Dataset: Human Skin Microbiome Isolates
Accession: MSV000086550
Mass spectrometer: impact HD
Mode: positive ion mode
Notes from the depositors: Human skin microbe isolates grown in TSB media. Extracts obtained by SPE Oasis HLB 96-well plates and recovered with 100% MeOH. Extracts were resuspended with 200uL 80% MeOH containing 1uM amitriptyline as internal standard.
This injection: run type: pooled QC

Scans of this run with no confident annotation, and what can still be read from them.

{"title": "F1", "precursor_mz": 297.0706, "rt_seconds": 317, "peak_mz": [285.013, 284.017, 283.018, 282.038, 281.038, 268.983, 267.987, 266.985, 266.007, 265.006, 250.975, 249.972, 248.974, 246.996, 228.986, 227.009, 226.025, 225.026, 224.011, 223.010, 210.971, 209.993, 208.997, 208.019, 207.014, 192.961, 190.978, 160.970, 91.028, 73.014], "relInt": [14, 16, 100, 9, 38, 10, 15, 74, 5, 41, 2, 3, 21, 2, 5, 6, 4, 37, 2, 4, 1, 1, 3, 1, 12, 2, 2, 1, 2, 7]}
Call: Likely metal adduct ion.

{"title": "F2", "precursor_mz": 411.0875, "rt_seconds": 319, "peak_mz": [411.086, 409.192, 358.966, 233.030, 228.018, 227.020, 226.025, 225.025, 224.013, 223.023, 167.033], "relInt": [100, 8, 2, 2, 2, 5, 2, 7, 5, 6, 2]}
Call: Likely inorganic or metal-containing ion. This scan alone may not settle the call.

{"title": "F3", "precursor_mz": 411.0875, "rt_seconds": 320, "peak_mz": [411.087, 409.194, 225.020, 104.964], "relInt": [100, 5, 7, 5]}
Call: Likely inorganic or metal-containing ion. This scan alone may not settle the call.

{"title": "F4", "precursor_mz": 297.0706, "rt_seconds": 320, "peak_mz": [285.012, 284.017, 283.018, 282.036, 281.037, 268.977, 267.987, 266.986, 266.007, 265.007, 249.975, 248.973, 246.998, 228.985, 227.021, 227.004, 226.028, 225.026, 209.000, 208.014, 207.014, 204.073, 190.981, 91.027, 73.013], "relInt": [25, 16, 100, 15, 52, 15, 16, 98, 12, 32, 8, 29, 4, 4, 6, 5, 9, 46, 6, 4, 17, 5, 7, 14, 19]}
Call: Likely metal adduct ion.

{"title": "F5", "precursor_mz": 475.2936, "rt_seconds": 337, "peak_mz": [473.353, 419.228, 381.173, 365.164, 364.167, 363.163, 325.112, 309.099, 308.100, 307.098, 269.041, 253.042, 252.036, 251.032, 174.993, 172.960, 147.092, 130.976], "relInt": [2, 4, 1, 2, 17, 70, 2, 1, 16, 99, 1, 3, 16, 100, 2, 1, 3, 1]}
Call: Tentative composition C26H35N8O+. Another ion of the same compound would help confirm this. Much of the strong signal is not assigned to this ion.

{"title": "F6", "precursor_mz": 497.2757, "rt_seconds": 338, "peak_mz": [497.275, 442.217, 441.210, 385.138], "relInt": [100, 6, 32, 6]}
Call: Tentative composition C26H34N8NaO+. This scan alone may not settle the call.

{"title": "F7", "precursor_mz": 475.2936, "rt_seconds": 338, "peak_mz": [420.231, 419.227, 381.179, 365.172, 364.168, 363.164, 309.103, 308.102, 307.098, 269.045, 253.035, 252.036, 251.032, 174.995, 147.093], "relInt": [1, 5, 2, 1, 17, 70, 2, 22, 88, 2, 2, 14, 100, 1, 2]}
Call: Tentative composition C26H35N8O+. Another ion of the same compound would help confirm this. Much of the strong signal is not assigned to this ion.

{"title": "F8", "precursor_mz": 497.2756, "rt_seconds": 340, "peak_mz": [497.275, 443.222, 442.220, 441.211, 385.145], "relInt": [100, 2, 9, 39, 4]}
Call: Tentative composition C26H34N8NaO+. This scan alone may not settle the call.
Peaks: m/z 497.275 C26H34N8NaO+ precursor | m/z 442.220 C22H27N8NaO+• | m/z 441.211 C22H26N8NaO+ (loss of C4H8)

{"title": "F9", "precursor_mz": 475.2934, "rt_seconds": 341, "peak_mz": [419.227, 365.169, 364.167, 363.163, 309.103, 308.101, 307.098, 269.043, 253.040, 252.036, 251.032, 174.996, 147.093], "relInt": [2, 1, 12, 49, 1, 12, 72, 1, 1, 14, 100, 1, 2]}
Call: Tentative composition C26H35N8O+. Another ion of the same compound would help confirm this. Much of the strong signal is not assigned to this ion.

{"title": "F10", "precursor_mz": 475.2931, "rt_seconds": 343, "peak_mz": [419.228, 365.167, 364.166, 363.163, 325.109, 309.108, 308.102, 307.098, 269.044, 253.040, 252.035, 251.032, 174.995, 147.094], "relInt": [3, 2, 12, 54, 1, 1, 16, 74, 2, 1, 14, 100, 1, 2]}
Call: Tentative composition C26H35N8O+. Another ion of the same compound would help confirm this. Much of the strong signal is not assigned to this ion.

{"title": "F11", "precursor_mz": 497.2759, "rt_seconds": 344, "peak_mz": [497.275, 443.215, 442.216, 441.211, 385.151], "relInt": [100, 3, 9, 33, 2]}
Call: Tentative composition C26H34N8NaO+. This scan alone may not settle the call.
Peaks: m/z 497.275 C26H34N8NaO+ precursor | m/z 441.211 C22H26N8NaO+ (loss of C4H8) | m/z 385.151 C18H18N8NaO+

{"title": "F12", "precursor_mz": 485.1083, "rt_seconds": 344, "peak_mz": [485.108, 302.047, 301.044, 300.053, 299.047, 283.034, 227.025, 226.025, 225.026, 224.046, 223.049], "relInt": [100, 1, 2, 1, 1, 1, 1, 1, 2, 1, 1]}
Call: Likely siloxane background ion. This scan alone may not settle the call.

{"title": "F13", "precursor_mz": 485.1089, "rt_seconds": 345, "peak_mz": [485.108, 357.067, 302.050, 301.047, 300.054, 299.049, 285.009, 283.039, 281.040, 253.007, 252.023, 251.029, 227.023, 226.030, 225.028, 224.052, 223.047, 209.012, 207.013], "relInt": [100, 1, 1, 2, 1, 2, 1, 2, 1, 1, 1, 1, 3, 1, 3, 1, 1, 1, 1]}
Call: Likely siloxane background ion. This scan alone may not settle the call.

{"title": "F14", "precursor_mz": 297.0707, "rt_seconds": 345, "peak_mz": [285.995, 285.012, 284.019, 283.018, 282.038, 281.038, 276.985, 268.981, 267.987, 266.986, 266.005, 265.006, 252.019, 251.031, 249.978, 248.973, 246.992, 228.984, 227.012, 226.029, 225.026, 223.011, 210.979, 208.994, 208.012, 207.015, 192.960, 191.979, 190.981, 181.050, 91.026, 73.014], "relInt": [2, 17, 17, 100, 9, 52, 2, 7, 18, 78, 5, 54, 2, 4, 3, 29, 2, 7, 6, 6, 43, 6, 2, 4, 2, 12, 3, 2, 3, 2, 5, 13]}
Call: Likely metal adduct ion.

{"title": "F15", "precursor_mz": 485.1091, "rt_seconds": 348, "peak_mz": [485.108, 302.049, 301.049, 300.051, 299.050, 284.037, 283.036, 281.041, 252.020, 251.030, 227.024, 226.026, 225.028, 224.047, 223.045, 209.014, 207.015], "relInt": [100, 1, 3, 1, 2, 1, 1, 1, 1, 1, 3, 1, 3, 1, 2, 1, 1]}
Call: Likely siloxane background ion. This scan alone may not settle the call.

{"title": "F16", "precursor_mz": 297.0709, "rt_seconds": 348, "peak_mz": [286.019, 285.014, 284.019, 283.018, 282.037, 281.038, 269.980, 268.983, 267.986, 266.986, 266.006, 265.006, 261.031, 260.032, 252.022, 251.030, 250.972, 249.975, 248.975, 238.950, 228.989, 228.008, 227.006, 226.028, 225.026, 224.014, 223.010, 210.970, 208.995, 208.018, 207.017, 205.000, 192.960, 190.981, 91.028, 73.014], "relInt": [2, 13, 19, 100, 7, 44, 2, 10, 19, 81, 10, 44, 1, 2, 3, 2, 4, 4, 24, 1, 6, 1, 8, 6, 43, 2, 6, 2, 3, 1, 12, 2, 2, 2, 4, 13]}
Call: Likely metal adduct ion.
